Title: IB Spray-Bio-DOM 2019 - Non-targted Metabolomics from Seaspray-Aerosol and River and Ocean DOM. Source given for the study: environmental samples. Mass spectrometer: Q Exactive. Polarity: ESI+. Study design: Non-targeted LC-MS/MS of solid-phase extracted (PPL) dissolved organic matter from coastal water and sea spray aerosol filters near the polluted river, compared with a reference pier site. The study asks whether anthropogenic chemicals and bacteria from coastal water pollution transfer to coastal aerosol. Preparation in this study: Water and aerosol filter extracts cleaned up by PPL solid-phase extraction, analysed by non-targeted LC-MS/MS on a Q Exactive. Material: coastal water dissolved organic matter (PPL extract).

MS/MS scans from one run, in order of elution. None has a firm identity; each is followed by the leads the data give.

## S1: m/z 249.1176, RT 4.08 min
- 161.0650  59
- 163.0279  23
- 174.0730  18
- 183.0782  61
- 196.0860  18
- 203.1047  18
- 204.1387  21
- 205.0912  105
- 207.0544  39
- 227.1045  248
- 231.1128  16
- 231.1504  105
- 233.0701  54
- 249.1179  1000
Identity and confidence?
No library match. No confident formula.

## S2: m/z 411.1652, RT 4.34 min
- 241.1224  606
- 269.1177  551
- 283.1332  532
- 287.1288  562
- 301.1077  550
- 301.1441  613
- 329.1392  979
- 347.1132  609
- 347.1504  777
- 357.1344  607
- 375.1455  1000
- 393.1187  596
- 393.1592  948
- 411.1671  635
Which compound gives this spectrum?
Ion formula C20H27O9+; adduct and structure open.
Fragment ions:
  241.1224 C16H17O2+
  269.1177 C17H17O3+
  283.1332 C18H19O3+
  287.1288 C17H19O4+
  301.1077 C17H17O5+
  301.1441 C18H21O4+
  329.1392 C19H21O5+
  347.1132 C18H19O7+
  357.1344 C20H21O6+
  411.1671 precursor

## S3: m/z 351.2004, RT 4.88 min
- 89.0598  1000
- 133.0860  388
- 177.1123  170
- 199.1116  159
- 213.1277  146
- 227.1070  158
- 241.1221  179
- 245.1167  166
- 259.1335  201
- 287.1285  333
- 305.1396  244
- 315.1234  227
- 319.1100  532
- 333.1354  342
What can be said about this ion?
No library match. No confident formula. Fragments with one fitting formula: 133.0860 C6H13O3+, 89.0598 C4H9O2+. Often a marker: 133.0860 (polyethylene glycol unit), 89.0598 (polyethylene glycol unit); isomers are possible.

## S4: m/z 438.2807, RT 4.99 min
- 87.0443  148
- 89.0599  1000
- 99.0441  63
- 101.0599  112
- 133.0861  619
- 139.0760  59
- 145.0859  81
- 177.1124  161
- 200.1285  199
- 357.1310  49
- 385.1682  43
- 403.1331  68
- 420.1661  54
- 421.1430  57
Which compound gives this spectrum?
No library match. No confident formula. Fragments with one fitting formula: 145.0859 C7H13O3+, 133.0861 C6H13O3+, 101.0599 C5H9O2+, 99.0441 C5H7O2+, 89.0599 C4H9O2+, 87.0443 C4H7O2+. Often a marker: 133.0861 (polyethylene glycol unit), 89.0599 (polyethylene glycol unit); isomers are possible.

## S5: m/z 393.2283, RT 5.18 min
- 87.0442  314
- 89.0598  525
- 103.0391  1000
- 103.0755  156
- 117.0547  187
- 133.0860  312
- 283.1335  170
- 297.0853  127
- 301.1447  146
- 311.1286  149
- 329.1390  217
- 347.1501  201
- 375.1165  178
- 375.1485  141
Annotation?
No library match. No confident formula. Fragments with one fitting formula: 133.0860 C6H13O3+, 117.0547 C5H9O3+, 103.0755 C5H11O2+, 103.0391 C4H7O3+, 89.0598 C4H9O2+, 87.0442 C4H7O2+. Often a marker: 133.0860 (polyethylene glycol unit), 89.0598 (polyethylene glycol unit); isomers are possible.

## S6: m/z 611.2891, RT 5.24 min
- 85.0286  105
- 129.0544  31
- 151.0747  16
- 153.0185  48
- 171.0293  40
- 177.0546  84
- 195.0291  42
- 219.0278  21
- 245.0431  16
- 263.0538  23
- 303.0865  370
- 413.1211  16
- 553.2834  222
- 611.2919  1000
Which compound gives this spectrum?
C25H48NaO15+; most likely C25H48O15 as [M+Na]+. No structure assigned. Another ion of the same compound would help confirm this.
Fragment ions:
  85.0286 C4H5O2+
  129.0544 C6H9O3+
  151.0747 C9H11O2+
  153.0185 C7H5O4+
  171.0293 C7H7O5+
  177.0546 C10H9O3+
  195.0291 C9H7O5+
  303.0865 C16H15O6+
  553.2834 C23H46NaO13+
  611.2919 precursor

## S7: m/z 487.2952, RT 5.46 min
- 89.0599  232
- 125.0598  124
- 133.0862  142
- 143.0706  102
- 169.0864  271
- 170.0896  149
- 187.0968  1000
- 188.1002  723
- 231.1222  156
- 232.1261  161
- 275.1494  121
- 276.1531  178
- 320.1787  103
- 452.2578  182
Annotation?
C21H44NO11+; most likely C21H40O11 as [M+NH4]+. No structure assigned. The selected precursor is its M+1 isotope peak.

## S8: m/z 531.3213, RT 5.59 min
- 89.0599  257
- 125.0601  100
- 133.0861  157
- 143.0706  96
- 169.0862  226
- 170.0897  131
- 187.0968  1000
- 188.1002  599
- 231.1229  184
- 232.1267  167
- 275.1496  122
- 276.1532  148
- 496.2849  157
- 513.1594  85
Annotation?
C23H48NO12+; most likely C23H44O12 as [M+NH4]+. No structure assigned. The selected precursor is its M+1 isotope peak.

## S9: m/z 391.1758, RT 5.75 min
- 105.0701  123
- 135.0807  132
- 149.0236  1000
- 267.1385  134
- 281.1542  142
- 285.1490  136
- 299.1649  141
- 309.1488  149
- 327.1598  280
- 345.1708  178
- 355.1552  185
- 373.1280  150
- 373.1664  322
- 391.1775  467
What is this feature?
C21H27O7+; most likely C21H26O7 as [M+H]+. No structure assigned.
Fragment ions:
  105.0701 C8H9+
  135.0807 C9H11O+
  149.0236 C8H5O3+
  267.1385 C18H19O2+
  281.1542 C19H21O2+
  285.1490 C18H21O3+
  299.1649 C19H23O3+
  309.1488 C20H21O3+
  327.1598 C20H23O4+
  345.1708 C20H25O5+
  355.1552 C21H23O5+
  391.1775 precursor
Possible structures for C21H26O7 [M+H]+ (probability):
  Salvinorin B, COC(=O)C1CC(O)C(=O)C2C1(C)CCC1C(=O)OC(c3ccoc3)CC12C: 0.24
  C=C1CC23CC1(O)CCC2C12C=COC(O1)C(C)(C(=O)OC)C2C3C(=O)OC: 0.10
  CCOC(=O)C1CC(O)CC2C1C1CC3(OC(c4ccoc4)CC23C)C(=O)O1: 0.06
  something else: 0.60

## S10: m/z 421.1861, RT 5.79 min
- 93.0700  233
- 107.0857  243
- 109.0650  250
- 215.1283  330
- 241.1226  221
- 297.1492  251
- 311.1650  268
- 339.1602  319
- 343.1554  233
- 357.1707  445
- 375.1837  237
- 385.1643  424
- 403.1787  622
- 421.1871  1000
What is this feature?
C22H29O8+; most likely C22H28O8 as [M+H]+. No structure assigned.
Fragment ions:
  93.0700 C7H9+
  107.0857 C8H11+
  109.0650 C7H9O+
  215.1283 C11H19O4+
  241.1226 C16H17O2+
  297.1492 C19H21O3+
  311.1650 C20H23O3+
  339.1602 C21H23O4+
  343.1554 C20H23O5+
  357.1707 C21H25O5+
  385.1643 C22H25O6+
  421.1871 precursor

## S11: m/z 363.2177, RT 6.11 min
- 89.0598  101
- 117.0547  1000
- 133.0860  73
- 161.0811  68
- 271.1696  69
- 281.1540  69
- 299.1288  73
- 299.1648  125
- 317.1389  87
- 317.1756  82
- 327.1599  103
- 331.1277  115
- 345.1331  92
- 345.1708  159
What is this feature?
Best ion formula, uncertain: C21H31O5+. This scan alone may not settle the call.
Fragment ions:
  117.0547 C5H9O3+
  161.0811 C7H13O4+
  271.1696 C18H23O2+
  281.1540 C19H21O2+
  299.1648 C19H23O3+
  317.1756 C19H25O4+
Possible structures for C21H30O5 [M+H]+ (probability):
  CC12CCC(=O)C=C1CCC1C2C(=O)CC2(C)C1CCC2(O)C(O)CO: 0.10
  something else: 0.90

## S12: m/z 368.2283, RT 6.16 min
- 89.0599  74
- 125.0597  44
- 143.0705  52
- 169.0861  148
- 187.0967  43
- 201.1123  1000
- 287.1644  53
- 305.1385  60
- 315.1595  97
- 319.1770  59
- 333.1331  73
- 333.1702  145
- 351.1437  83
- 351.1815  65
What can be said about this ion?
Tentatively O=C(O)CCCCCCC(=O)OCCOCCOCCOCCO or a related isomer (C16H30O8, [M+NH4]+).
Fragment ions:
  89.0599 C4H9O2+
  125.0597 C7H9O2+
  143.0705 C7H11O3+
  169.0861 C9H13O3+
  187.0967 C9H15O4+
  201.1123 C10H17O4+

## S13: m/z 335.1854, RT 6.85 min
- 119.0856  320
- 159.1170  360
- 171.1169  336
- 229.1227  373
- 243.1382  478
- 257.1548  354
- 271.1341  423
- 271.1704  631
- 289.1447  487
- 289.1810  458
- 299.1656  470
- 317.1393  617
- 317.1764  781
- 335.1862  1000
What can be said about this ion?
Ion formula C19H27O5+; adduct and structure open.
Fragment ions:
  119.0856 C9H11+
  159.1170 C12H15+
  171.1169 C13H15+
  229.1227 C15H17O2+
  243.1382 C16H19O2+
  257.1548 C17H21O2+
  271.1341 C17H19O3+
  271.1704 C18H23O2+
  289.1447 C17H21O4+
  289.1810 C18H25O3+
  335.1862 precursor

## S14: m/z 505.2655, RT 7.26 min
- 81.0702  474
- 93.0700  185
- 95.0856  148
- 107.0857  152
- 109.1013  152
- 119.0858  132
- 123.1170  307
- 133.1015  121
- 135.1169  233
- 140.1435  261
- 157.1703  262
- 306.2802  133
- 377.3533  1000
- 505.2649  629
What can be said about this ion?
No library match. No confident formula. Fragments with one fitting formula: 157.1703 C9H21N2+, 140.1435 C9H18N+, 135.1169 C10H15+, 133.1015 C10H13+, 123.1170 C9H15+, 119.0858 C9H11+, 109.1013 C8H13+, 107.0857 C8H11+, 95.0856 C7H11+, 93.0700 C7H9+, 81.0702 C6H9+.

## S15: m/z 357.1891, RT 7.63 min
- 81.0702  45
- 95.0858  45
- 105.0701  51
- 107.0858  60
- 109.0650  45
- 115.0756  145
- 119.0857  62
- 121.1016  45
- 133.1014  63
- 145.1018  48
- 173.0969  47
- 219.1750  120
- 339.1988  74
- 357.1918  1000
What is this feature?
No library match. No confident formula. Fragments with one fitting formula: 145.1018 C11H13+, 133.1014 C10H13+, 121.1016 C9H13+, 119.0857 C9H11+, 115.0756 C6H11O2+, 109.0650 C7H9O+, 107.0858 C8H11+, 105.0701 C8H9+, 95.0858 C7H11+, 81.0702 C6H9+.

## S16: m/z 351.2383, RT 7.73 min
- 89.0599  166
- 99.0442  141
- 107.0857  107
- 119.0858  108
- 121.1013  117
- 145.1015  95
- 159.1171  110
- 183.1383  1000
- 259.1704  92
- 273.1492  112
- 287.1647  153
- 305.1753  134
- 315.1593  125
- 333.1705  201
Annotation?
C17H35O7+; most likely C17H34O7 as [M+H]+. No structure assigned.
Fragment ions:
  89.0599 C4H9O2+
  99.0442 C5H7O2+
  107.0857 C8H11+
  119.0858 C9H11+
  121.1013 C9H13+
  145.1015 C11H13+
  159.1171 C12H15+
  183.1383 C11H19O2+

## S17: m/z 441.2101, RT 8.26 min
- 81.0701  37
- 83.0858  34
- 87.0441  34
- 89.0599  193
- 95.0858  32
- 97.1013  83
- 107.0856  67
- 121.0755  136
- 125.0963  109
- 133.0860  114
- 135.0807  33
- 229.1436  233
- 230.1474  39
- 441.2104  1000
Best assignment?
Best ion formula, uncertain: C20H34NaO9+.
Fragment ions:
  81.0701 C6H9+
  83.0858 C6H11+
  87.0441 C4H7O2+
  89.0599 C4H9O2+
  95.0858 C7H11+
  97.1013 C7H13+
  107.0856 C8H11+
  125.0963 C8H13O+
  133.0860 C6H13O3+
  135.0807 C9H11O+
  229.1436 C12H21O4+
  441.2104 precursor

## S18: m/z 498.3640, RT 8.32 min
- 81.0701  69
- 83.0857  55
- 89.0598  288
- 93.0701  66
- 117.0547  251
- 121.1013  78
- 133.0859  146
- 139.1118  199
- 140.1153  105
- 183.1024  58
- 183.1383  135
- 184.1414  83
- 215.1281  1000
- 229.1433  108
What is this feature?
C24H52NO9+; most likely C24H48O9 as [M+NH4]+. No structure assigned.
Fragment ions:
  81.0701 C6H9+
  83.0857 C6H11+
  89.0598 C4H9O2+
  93.0701 C7H9+
  117.0547 C5H9O3+
  121.1013 C9H13+
  133.0859 C6H13O3+
  139.1118 C9H15O+
  183.1024 C10H15O3+
  183.1383 C11H19O2+
  215.1281 C11H19O4+
  229.1433 C12H21O4+

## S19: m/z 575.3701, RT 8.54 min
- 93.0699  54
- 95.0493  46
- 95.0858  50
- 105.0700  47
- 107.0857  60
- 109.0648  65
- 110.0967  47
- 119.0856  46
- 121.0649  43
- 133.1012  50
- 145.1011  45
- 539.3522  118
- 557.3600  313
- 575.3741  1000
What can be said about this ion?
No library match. No confident formula. Mass differences fit H2O to 557.3600. Fragments with one fitting formula: 145.1011 C11H13+, 133.1012 C10H13+, 121.0649 C8H9O+, 119.0856 C9H11+, 110.0967 C7H12N+, 109.0648 C7H9O+, 107.0857 C8H11+, 105.0700 C8H9+, 95.0858 C7H11+, 95.0493 C6H7O+, 93.0699 C7H9+.

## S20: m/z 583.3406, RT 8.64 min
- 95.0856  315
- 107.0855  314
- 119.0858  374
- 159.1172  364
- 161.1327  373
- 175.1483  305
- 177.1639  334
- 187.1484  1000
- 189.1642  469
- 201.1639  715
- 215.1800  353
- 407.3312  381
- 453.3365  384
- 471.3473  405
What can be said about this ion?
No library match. Tentative formulas, best first: C31H52O8P+, score 0.25. Fragments with one fitting formula: 161.1327 C12H17+, 159.1172 C12H15+, 119.0858 C9H11+, 107.0855 C8H11+, 95.0856 C7H11+.

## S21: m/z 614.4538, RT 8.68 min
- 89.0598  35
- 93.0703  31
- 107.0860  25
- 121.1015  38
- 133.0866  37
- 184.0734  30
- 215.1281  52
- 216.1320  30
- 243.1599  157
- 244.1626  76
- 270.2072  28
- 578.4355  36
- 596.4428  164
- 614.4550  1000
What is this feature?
Best ion formula, uncertain: C36H60N3O5+.
Fragment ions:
  93.0703 C7H9+
  107.0860 C8H11+
  121.1015 C9H13+
  184.0734 C9H12O4+•
  215.1281 C11H19O4+
  243.1599 C13H23O4+
  270.2072 C15H28NO3+
  596.4428 C36H58N3O4+
  614.4550 precursor

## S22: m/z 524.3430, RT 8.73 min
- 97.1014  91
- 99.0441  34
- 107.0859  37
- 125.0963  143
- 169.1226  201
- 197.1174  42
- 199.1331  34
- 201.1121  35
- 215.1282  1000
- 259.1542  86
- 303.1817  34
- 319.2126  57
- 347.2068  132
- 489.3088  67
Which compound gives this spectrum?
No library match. Tentative formulas, best first: C25H50NO10+, score 0.77. If right, neutral C25H46O10, [M+NH4]+. Under C25H50NO10+: fragment formulas: 347.2068 C17H31O7+, 319.2126 C16H31O6+, 259.1542 C13H23O5+, 215.1282 C11H19O4+, 197.1174 C11H17O3+, 169.1226 C10H17O2+, 125.0963 C8H13O+, 97.1014 C7H13+.

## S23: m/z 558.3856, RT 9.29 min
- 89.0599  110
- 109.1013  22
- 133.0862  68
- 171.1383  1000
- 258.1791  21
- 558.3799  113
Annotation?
Likely CCCCCCCC(=O)OCCOCCOCCOCCOCCOCCOCCOCCOCCO (C26H52O11, [M+NH4]+). Class: Fatty Acyls.
Fragment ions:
  89.0599 C4H9O2+ (*CCOCCO)
  133.0862 C6H13O3+ (*CCOCCOCCO)
  171.1383 C10H19O2+ (*CCOC(=O)CCCCCCC)
  558.3799 precursor
Possible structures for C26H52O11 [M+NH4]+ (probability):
  CCCCCCCC(=O)OCCOCCOCCOCCOCCOCCOCCOCCOCCO: 0.73
  CCCCC(CC)C(=O)OCCOCCOCCOCCOCCOCCOCCOCCOCCO: 0.05
  something else: 0.22

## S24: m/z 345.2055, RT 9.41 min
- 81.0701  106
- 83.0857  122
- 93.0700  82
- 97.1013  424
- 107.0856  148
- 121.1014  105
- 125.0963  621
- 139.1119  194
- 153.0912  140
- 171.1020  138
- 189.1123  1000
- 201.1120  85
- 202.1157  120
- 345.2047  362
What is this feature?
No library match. Tentative formulas, best first: C21H29O4+, score 0.87. If right, neutral C21H28O4, [M+H]+. Under C21H29O4+: fragment formulas: 201.1120 C10H17O4+, 189.1123 C9H17O4+, 171.1020 C9H15O3+, 153.0912 C9H13O2+, 139.1119 C9H15O+, 125.0963 C8H13O+, 121.1014 C9H13+, 107.0856 C8H11+, 97.1013 C7H13+, 93.0700 C7H9+, 83.0857 C6H11+, 81.0701 C6H9+.

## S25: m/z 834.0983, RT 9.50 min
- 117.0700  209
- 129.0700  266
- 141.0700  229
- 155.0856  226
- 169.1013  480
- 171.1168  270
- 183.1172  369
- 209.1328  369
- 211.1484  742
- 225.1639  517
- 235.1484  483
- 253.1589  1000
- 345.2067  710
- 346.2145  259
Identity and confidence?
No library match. No confident formula. Fragments with one fitting formula: 171.1168 C13H15+, 169.1013 C13H13+, 155.0856 C12H11+, 141.0700 C11H9+, 129.0700 C10H9+, 117.0700 C9H9+.

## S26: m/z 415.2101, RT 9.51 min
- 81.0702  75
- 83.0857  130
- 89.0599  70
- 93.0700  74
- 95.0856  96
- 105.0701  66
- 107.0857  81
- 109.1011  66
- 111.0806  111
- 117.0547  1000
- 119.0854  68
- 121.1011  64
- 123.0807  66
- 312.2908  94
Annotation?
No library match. Tentative formulas, best first: C17H36O9P+, score 0.50. Fragments with one fitting formula: 123.0807 C8H11O+, 121.1011 C9H13+, 119.0854 C9H11+, 117.0547 C5H9O3+, 111.0806 C7H11O+, 109.1011 C8H13+, 107.0857 C8H11+, 105.0701 C8H9+, 95.0856 C7H11+, 93.0700 C7H9+, 89.0599 C4H9O2+, 83.0857 C6H11+, 81.0702 C6H9+.

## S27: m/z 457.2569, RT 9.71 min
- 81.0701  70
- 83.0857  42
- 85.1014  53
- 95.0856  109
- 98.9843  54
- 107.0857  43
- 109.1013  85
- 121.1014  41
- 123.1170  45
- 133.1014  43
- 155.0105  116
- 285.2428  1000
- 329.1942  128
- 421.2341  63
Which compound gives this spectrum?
Likely the lipid LPG 14:0 (C20H41O9P, [M+H]+).
Fragment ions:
  81.0701 C6H9+
  83.0857 C6H11+
  85.1014 C6H13+
  95.0856 C7H11+
  98.9843 H4O4P+
  107.0857 C8H11+
  109.1013 C8H13+
  121.1014 C9H13+
  123.1170 C9H15+
  133.1014 C10H13+
  155.0105 C3H8O5P+
  285.2428 C17H33O3+

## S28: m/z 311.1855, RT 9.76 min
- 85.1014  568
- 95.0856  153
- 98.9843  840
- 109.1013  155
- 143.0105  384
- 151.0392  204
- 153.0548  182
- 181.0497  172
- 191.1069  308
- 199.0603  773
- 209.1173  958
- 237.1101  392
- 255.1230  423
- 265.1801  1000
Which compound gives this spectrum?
C17H27O5+; most likely C17H26O5 as [M+H]+. No structure assigned.
Fragment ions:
  85.1014 C6H13+
  95.0856 C7H11+
  109.1013 C8H13+
  151.0392 C8H7O3+
  153.0548 C8H9O3+
  181.0497 C9H9O4+
  191.1069 C12H15O2+
  199.0603 C9H11O5+
  209.1173 C12H17O3+
  255.1230 C13H19O5+
  265.1801 C16H25O3+

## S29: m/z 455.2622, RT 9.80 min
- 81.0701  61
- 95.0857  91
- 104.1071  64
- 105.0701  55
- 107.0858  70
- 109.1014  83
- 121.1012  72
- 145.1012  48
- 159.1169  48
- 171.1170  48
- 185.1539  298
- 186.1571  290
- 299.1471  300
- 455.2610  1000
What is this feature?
Best ion formula, uncertain: C22H40NaO8+. Another ion of the same compound would help confirm this.
Fragment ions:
  81.0701 C6H9+
  95.0857 C7H11+
  105.0701 C8H9+
  107.0858 C8H11+
  109.1014 C8H13+
  121.1012 C9H13+
  145.1012 C11H13+
  159.1169 C12H15+
  171.1170 C13H15+
  185.1539 C11H21O2+
  299.1471 C13H24NaO6+
  455.2610 precursor
